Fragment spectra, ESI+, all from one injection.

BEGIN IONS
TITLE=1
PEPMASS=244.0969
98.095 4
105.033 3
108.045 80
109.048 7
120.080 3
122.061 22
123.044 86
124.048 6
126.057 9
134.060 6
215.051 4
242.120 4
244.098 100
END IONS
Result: Ion formula probably C14H14NO3+. This spectrum alone may not be enough to confirm it. RT = 0.7 min.
Annotated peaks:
- m/z 108.045 C6H6NO+
- m/z 123.044 C7H7O2+
- m/z 134.060 C8H8NO+
- m/z 244.098 precursor

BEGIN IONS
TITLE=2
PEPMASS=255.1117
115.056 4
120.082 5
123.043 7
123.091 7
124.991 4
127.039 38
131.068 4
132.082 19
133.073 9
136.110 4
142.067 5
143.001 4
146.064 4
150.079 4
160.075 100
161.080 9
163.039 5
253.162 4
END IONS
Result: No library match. Formula: undetermined. Fragments with one fitting formula: 123.091 C7H11N2+. RT = 0.8 min

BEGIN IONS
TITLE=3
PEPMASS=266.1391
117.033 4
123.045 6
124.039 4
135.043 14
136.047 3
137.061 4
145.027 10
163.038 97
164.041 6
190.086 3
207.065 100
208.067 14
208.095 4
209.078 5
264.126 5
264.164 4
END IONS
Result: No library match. Formula: undetermined. Losses from the precursor: C3H9N to 207.065. Fragments with one fitting formula: 123.045 C7H7O2+. RT = 0.9 min

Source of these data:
Source given for the study: food metagenome
Acquired on: maXis
Extract: ethanol
Material: AA Kenyan coffee beans raw
Method: dilution 1x
Title: GFOP - Food - Plate16 fruit/veg
Accession: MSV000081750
